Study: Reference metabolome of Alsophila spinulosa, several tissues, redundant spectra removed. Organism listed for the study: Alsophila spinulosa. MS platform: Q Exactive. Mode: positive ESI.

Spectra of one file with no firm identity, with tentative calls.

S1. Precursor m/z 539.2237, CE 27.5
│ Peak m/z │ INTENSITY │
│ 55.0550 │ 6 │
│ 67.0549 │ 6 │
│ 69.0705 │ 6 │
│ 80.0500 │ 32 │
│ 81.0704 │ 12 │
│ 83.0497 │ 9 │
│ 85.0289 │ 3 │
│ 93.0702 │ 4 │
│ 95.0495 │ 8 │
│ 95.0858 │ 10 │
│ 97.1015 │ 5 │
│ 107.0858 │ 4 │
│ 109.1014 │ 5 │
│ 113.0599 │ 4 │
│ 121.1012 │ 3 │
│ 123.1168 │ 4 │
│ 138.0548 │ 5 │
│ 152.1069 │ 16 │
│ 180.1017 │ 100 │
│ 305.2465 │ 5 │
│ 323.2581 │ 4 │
Tentative formulas, best first: C25H35N2O11+ (score 0.56, explains 85%). If C25H35N2O11+: peaks explained: 180.1017 C10H14NO2+, 152.1069 C9H14NO+, 138.0548 C7H8NO2+, 123.1168 C9H15+, 113.0599 C6H9O2+, 109.1014 C8H13+, 107.0858 C8H11+, 97.1015 C7H13+, 95.0858 C7H11+, 95.0495 C6H7O+, 93.0702 C7H9+, 83.0497 C5H7O+, 81.0704 C6H9+, 80.0500 C5H6N+, 69.0705 C5H9+, 67.0549 C5H7+, 55.0550 C4H7+. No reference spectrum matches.

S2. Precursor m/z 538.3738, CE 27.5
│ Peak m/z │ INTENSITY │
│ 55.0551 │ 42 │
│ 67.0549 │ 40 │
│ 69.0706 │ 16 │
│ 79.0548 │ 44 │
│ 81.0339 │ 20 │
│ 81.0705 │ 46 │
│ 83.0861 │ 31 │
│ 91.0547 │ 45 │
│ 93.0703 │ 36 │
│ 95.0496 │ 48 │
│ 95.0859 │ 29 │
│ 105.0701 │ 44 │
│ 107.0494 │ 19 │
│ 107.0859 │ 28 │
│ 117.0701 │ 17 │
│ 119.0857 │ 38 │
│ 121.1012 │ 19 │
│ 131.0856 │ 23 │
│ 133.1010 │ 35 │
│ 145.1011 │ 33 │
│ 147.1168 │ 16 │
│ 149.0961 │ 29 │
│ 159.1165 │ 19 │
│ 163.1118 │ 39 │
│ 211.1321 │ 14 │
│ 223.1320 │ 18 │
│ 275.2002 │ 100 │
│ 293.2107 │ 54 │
Tentative composition C30H52NO7+.
Peak formulas, by exact mass: 55.0551: C4H7+; 67.0549: C5H7+; 69.0706: C5H9+; 79.0548: C6H7+; 81.0339: C5H5O+; 81.0705: C6H9+; 83.0861: C6H11+; 91.0547: C7H7+; 93.0703: C7H9+; 95.0496: C6H7O+; 95.0859: C7H11+; 105.0701: C8H9+; 107.0494: C7H7O+; 107.0859: C8H11+; 117.0701: C9H9+; 119.0857: C9H11+; 121.1012: C9H13+; 131.0856: C10H11+; 133.1010: C10H13+; 145.1011: C11H13+; 147.1168: C11H15+; 149.0961: C10H13O+; 159.1165: C12H15+; 163.1118: C11H15O+; 211.1321: C12H19O3+; 275.2002: C18H27O2+; 293.2107: C18H29O3+

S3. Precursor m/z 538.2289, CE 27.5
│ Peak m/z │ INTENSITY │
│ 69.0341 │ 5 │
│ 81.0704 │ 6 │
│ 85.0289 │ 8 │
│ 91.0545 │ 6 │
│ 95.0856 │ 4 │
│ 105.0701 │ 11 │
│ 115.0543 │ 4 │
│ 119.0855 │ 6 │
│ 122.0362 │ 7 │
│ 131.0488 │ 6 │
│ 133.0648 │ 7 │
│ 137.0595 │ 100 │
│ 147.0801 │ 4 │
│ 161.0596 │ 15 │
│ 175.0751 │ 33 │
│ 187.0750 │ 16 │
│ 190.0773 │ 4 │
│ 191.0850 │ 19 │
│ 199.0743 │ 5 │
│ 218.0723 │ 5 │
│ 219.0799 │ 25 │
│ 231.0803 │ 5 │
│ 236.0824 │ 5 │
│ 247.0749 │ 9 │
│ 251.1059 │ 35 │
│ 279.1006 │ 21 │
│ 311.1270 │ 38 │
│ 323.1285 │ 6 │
[M+NH4]+ of C26H32O11; a weak lead is Dehydrodiconiferyl alcohol 4-O-beta-D-glucopyranoside, COc1cc(C2Oc3c(OC)cc(C=CCO)cc3C2CO)ccc1OC1OC(CO)C(O)C(O)C1O or something close to it. Class: 2-arylbenzofuran flavonoids.
Possible structures for C26H32O11 [M+NH4]+ (probability): Dehydrodiconiferyl alcohol 4-O-beta-D-glucopyranoside, COc1cc(C2Oc3c(OC)cc(C=CCO)cc3C2CO)ccc1OC1OC(CO)C(O)C(O)C1O (0.62); COc1cc(C2Oc3c(OC)cc(C=CCOC4OC(CO)C(O)C(O)C4O)cc3C2CO)ccc1O (0.22); something else (0.16)
Peak formulas, by exact mass: 69.0341: C4H5O+; 81.0704: C6H9+; 85.0289: C4H5O2+; 91.0545: C7H7+; 95.0856: C7H11+; 105.0701: C8H9+; 115.0543: C9H7+; 119.0855: C9H11+; 131.0488: C9H7O+; 133.0648: C9H9O+; 137.0595: C8H9O2+; 147.0801: C10H11O+; 161.0596: C10H9O2+; 175.0751: C11H11O2+; 187.0750: C12H11O2+; 191.0850: C15H11+; 219.0799: C16H11O+; 231.0803: C17H11O+; 247.0749: C17H11O2+; 311.1270: C19H19O4+

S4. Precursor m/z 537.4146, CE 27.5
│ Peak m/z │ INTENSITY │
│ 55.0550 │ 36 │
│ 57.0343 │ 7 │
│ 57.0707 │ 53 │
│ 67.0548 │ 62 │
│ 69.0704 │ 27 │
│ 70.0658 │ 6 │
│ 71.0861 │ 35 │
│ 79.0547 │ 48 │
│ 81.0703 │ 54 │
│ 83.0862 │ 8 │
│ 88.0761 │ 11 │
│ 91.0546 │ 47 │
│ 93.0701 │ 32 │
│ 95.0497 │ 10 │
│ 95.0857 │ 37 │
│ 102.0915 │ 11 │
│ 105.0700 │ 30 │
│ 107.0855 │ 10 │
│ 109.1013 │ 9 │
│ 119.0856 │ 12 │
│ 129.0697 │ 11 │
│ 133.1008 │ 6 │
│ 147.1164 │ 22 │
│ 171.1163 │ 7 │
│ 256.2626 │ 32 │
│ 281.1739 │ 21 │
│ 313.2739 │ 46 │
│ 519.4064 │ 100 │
Tentative composition C32H57O6+.
Peak formulas, by exact mass: 55.0550: C4H7+; 57.0343: C3H5O+; 57.0707: C4H9+; 67.0548: C5H7+; 69.0704: C5H9+; 71.0861: C5H11+; 79.0547: C6H7+; 81.0703: C6H9+; 83.0862: C6H11+; 91.0546: C7H7+; 93.0701: C7H9+; 95.0497: C6H7O+; 95.0857: C7H11+; 105.0700: C8H9+; 107.0855: C8H11+; 109.1013: C8H13+; 119.0856: C9H11+; 129.0697: C10H9+; 133.1008: C10H13+; 147.1164: C11H15+; 171.1163: C13H15+; 313.2739: C19H37O3+; 519.4064: C32H55O5+ (loss of H2O)

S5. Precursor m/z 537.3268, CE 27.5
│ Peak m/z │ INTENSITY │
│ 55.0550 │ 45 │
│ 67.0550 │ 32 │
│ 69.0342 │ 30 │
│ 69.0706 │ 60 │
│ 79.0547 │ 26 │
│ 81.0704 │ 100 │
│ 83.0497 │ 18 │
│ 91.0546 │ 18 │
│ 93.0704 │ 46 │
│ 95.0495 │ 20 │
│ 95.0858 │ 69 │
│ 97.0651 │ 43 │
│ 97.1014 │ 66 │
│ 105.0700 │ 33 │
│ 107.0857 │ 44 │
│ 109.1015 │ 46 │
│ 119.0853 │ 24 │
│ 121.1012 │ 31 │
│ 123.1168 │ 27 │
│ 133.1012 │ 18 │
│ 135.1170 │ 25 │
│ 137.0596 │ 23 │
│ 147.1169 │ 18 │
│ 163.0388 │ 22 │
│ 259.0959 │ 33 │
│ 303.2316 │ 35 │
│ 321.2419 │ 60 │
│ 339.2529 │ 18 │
Tentative formulas, best first: C26H49O11+ (score 0.65, explains 70%). If right, neutral C26H48O11, [M+H]+. If C26H49O11+: main product ions: 339.2529 C20H35O4+, 259.0959 C15H15O4+, 163.0388 C9H7O3+, 147.1169 C11H15+, 137.0596 C8H9O2+, 135.1170 C10H15+, 133.1012 C10H13+, 123.1168 C9H15+, 121.1012 C9H13+, 119.0853 C9H11+, 109.1015 C8H13+, 107.0857 C8H11+, 105.0700 C8H9+, 97.1014 C7H13+, 97.0651 C6H9O+, 95.0858 C7H11+, 95.0495 C6H7O+, 93.0704 C7H9+, 91.0546 C7H7+, 83.0497 C5H7O+, 81.0704 C6H9+, 79.0547 C6H7+, 69.0706 C5H9+, 69.0342 C4H5O+, 67.0550 C5H7+, 55.0550 C4H7+. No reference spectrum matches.

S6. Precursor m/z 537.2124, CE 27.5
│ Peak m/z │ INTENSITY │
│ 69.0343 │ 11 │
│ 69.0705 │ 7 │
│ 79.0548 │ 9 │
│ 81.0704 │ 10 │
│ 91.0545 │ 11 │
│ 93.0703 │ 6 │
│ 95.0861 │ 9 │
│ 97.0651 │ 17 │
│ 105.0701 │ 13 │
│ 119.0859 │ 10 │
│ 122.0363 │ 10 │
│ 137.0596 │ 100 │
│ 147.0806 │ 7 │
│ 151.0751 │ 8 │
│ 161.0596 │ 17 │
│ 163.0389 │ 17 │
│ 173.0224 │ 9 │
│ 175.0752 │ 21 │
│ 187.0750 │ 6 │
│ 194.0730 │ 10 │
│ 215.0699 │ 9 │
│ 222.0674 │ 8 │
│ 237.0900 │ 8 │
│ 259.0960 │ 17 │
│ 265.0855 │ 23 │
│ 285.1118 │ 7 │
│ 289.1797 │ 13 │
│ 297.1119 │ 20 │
Tentative formulas, best first: C30H33O9+ (score 0.86, explains 92%). If C30H33O9+: main product ions: 297.1119 C18H17O4+, 289.1797 C18H25O3+, 285.1118 C17H17O4+, 265.0855 C17H13O3+, 259.0960 C15H15O4+, 215.0699 C13H11O3+, 187.0750 C12H11O2+, 175.0752 C11H11O2+, 163.0389 C9H7O3+, 161.0596 C10H9O2+, 151.0751 C9H11O2+, 147.0806 C10H11O+, 137.0596 C8H9O2+, 119.0859 C9H11+, 105.0701 C8H9+, 97.0651 C6H9O+, 95.0861 C7H11+, 93.0703 C7H9+, 91.0545 C7H7+, 81.0704 C6H9+, 79.0548 C6H7+, 69.0705 C5H9+, 69.0343 C4H5O+. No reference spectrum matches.

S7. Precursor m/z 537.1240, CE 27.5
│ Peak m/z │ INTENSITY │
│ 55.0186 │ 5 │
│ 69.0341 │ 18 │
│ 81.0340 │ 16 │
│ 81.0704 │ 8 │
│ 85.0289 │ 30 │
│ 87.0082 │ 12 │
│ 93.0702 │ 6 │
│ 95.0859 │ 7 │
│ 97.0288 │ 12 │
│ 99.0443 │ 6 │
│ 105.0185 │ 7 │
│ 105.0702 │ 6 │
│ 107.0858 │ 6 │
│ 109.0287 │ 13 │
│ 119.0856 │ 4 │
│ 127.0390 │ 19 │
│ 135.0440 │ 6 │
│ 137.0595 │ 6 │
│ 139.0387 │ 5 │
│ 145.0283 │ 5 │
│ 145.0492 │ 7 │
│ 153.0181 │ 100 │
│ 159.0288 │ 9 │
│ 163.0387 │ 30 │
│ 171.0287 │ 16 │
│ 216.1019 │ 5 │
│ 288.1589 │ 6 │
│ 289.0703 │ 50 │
[M+H]+ of C24H24O14; a weak lead is O=C(O)CC(=O)OCC1OC(Oc2cc(O)c3c(c2)OC(c2ccc(O)c(O)c2)CC3=O)C(O)C(O)C1O or something close to it.
Possible structures for C24H24O14 [M+H]+ (probability): O=C(O)CC(=O)OCC1OC(Oc2cc(O)c3c(c2)OC(c2ccc(O)c(O)c2)CC3=O)C(O)C(O)C1O (0.38); O=C(O)CC(=O)OCC1OC(Oc2cc(O)cc3c2C(=O)CC(c2ccc(O)c(O)c2)O3)C(O)C(O)C1O (in silico) (0.06); something else (0.56)
Peak formulas, by exact mass: 55.0186: C3H3O+; 69.0341: C4H5O+; 81.0340: C5H5O+; 81.0704: C6H9+; 85.0289: C4H5O2+; 87.0082: C3H3O3+; 93.0702: C7H9+; 95.0859: C7H11+; 97.0288: C5H5O2+; 99.0443: C5H7O2+; 105.0185: C3H5O4+; 105.0702: C8H9+; 107.0858: C8H11+; 109.0287: C6H5O2+; 119.0856: C9H11+; 127.0390: C6H7O3+; 135.0440: C8H7O2+; 137.0595: C8H9O2+; 139.0387: C7H7O3+; 145.0283: C9H5O2+; 145.0492: C6H9O4+; 153.0181: C7H5O4+; 159.0288: C6H7O5+; 163.0387: C9H7O3+; 171.0287: C7H7O5+; 289.0703: C15H13O6+

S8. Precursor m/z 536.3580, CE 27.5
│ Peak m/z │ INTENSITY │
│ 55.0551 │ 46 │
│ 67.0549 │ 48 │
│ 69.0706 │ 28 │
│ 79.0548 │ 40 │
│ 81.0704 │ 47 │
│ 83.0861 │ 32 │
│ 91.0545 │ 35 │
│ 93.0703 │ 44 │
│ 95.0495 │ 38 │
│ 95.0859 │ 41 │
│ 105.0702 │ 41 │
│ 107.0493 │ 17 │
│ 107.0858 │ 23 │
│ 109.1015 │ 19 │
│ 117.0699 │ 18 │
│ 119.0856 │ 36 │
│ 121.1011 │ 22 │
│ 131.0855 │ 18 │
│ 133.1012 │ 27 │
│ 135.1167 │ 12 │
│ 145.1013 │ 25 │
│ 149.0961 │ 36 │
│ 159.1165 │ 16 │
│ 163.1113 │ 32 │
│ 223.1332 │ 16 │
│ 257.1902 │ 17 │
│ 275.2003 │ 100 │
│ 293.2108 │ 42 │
Likely formula C30H46O7 ([M+NH4]+, ion C30H50NO7+).
Peak formulas, by exact mass: 55.0551: C4H7+; 67.0549: C5H7+; 69.0706: C5H9+; 79.0548: C6H7+; 81.0704: C6H9+; 83.0861: C6H11+; 91.0545: C7H7+; 93.0703: C7H9+; 95.0495: C6H7O+; 95.0859: C7H11+; 105.0702: C8H9+; 107.0493: C7H7O+; 107.0858: C8H11+; 109.1015: C8H13+; 117.0699: C9H9+; 119.0856: C9H11+; 121.1011: C9H13+; 131.0855: C10H11+; 133.1012: C10H13+; 135.1167: C10H15+; 145.1013: C11H13+; 149.0961: C10H13O+; 159.1165: C12H15+; 163.1113: C11H15O+; 223.1332: C13H19O3+; 257.1902: C18H25O+; 275.2003: C18H27O2+; 293.2108: C18H29O3+

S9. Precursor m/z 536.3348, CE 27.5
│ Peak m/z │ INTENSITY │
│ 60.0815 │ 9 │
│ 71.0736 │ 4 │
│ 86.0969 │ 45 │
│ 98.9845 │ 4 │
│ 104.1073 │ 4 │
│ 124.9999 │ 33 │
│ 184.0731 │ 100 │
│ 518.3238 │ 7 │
Likely formula C26H50NO8P ([M+H]+, ion C26H51NO8P+). Class: Glycerophospholipids.
Peak formulas, by exact mass: 60.0815: C3H10N+; 86.0969: C5H12N+; 98.9845: H4O4P+; 104.1073: C5H14NO+; 124.9999: C2H6O4P+; 184.0731: C5H15NO4P+; 518.3238: C26H49NO7P+ (loss of H2O)

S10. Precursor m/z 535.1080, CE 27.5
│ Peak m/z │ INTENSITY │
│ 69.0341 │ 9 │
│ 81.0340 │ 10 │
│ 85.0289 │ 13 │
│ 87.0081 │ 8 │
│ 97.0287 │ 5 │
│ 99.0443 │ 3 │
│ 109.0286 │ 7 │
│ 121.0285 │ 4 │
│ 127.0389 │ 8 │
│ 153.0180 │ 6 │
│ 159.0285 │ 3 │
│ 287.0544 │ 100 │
[M+H]+ of C24H22O14; probably UNII-Y21Y84KXUM, O=C(O)CC(=O)OCC1OC(Oc2c(-c3ccc(O)cc3)oc3cc(O)cc(O)c3c2=O)C(O)C(O)C1O or a near isomer. Class: Flavonoids.
Possible structures for C24H22O14 [M+H]+ (probability): UNII-Y21Y84KXUM, O=C(O)CC(=O)OCC1OC(Oc2c(-c3ccc(O)cc3)oc3cc(O)cc(O)c3c2=O)C(O)C(O)C1O (0.75); something else (0.25)
Peak formulas, by exact mass: 69.0341: C4H5O+; 81.0340: C5H5O+; 85.0289: C4H5O2+; 87.0081: C3H3O3+; 97.0287: C5H5O2+; 109.0286: C6H5O2+; 127.0389: C6H7O3+; 153.0180: C7H5O4+; 287.0544: C15H11O6+

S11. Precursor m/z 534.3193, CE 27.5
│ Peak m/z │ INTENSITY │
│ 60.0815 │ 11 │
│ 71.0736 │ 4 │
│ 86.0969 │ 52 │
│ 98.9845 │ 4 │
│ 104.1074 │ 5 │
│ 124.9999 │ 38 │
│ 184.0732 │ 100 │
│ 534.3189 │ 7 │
Likely the lipid PC 18:2 (C26H48NO8P, [M+H]+).
Peak formulas, by exact mass: 60.0815: C3H10N+; 86.0969: C5H12N+; 98.9845: H4O4P+; 104.1074: C5H14NO+; 124.9999: C2H6O4P+; 184.0732: C5H15NO4P+; 534.3189: C26H49NO8P+ precursor

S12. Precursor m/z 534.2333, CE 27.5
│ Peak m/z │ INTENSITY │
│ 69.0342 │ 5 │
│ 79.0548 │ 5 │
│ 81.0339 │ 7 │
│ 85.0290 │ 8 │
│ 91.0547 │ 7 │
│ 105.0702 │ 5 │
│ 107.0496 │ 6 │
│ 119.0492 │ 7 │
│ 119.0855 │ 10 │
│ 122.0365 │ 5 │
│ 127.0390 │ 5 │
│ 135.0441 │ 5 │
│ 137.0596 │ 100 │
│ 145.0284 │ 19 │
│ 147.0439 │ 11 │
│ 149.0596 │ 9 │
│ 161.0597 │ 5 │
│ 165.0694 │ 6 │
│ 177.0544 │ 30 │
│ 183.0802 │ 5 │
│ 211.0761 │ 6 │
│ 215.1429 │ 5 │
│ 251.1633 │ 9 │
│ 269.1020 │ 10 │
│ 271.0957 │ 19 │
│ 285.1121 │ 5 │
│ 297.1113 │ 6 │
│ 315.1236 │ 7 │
[M+NH4]+ of C27H32O10; a weak lead is COc1cc(C(O)C(CO)Oc2ccc(C(O)C(CO)c3ccc(O)c(OC)c3)cc2OC)ccc1O or something close to it.
Peak formulas, by exact mass: 69.0342: C4H5O+; 79.0548: C6H7+; 81.0339: C5H5O+; 85.0290: C4H5O2+; 91.0547: C7H7+; 105.0702: C8H9+; 107.0496: C7H7O+; 119.0492: C8H7O+; 119.0855: C9H11+; 127.0390: C6H7O3+; 135.0441: C8H7O2+; 137.0596: C8H9O2+; 145.0284: C9H5O2+; 147.0439: C9H7O2+; 149.0596: C9H9O2+; 161.0597: C10H9O2+; 165.0694: C13H9+; 177.0544: C10H9O3+; 183.0802: C13H11O+; 211.0761: C14H11O2+; 215.1429: C15H19O+; 269.1020: C13H17O6+; 285.1121: C17H17O4+; 315.1236: C18H19O5+

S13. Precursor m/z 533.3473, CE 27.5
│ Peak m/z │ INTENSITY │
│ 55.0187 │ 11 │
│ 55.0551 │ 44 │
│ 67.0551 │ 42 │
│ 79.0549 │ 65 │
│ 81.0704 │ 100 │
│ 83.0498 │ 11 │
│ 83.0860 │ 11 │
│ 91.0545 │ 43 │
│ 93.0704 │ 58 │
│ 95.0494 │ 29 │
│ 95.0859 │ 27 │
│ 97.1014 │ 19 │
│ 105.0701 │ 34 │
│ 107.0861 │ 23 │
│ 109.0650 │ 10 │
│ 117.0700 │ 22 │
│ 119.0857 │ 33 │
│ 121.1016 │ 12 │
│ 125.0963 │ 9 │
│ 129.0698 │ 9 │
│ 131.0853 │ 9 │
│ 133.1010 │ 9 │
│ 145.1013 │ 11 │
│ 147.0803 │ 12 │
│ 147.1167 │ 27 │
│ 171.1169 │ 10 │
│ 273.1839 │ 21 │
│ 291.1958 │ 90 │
Tentative composition C31H49O7+.
Peak formulas, by exact mass: 55.0187: C3H3O+; 55.0551: C4H7+; 67.0551: C5H7+; 79.0549: C6H7+; 81.0704: C6H9+; 83.0498: C5H7O+; 83.0860: C6H11+; 91.0545: C7H7+; 93.0704: C7H9+; 95.0494: C6H7O+; 95.0859: C7H11+; 97.1014: C7H13+; 105.0701: C8H9+; 107.0861: C8H11+; 109.0650: C7H9O+; 117.0700: C9H9+; 119.0857: C9H11+; 121.1016: C9H13+; 125.0963: C8H13O+; 129.0698: C10H9+; 131.0853: C10H11+; 133.1010: C10H13+; 145.1013: C11H13+; 147.0803: C10H11O+; 147.1167: C11H15+; 171.1169: C13H15+; 291.1958: C18H27O3+

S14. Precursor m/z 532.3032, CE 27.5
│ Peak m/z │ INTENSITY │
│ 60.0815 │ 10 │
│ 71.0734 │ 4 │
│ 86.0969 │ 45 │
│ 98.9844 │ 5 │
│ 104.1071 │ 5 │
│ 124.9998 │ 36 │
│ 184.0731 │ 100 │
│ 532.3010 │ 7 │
Tentatively the lipid PC 18:3 (C26H46NO8P, [M+H]+).
Peak formulas, by exact mass: 60.0815: C3H10N+; 86.0969: C5H12N+; 98.9844: H4O4P+; 104.1071: C5H14NO+; 124.9998: C2H6O4P+; 184.0731: C5H15NO4P+; 532.3010: C26H47NO8P+ precursor

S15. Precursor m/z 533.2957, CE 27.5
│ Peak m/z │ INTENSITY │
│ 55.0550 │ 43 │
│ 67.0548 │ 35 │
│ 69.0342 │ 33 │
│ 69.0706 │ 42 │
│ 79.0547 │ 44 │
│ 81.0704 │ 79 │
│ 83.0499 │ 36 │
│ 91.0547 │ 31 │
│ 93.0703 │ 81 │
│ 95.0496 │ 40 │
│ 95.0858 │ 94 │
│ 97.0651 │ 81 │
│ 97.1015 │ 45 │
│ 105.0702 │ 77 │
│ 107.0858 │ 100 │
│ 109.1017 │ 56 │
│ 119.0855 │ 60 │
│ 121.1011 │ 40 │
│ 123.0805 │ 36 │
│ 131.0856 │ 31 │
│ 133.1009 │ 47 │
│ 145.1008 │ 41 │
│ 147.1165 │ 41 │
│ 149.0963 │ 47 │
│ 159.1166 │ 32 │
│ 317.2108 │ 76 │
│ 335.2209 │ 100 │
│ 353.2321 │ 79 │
Tentative composition C26H45O11+.
Peak formulas, by exact mass: 55.0550: C4H7+; 67.0548: C5H7+; 69.0342: C4H5O+; 69.0706: C5H9+; 79.0547: C6H7+; 81.0704: C6H9+; 83.0499: C5H7O+; 91.0547: C7H7+; 93.0703: C7H9+; 95.0496: C6H7O+; 95.0858: C7H11+; 97.0651: C6H9O+; 97.1015: C7H13+; 105.0702: C8H9+; 107.0858: C8H11+; 109.1017: C8H13+; 119.0855: C9H11+; 121.1011: C9H13+; 123.0805: C8H11O+; 131.0856: C10H11+; 133.1009: C10H13+; 145.1008: C11H13+; 147.1165: C11H15+; 149.0963: C10H13O+; 159.1166: C12H15+; 335.2209: C20H31O4+; 353.2321: C20H33O5+
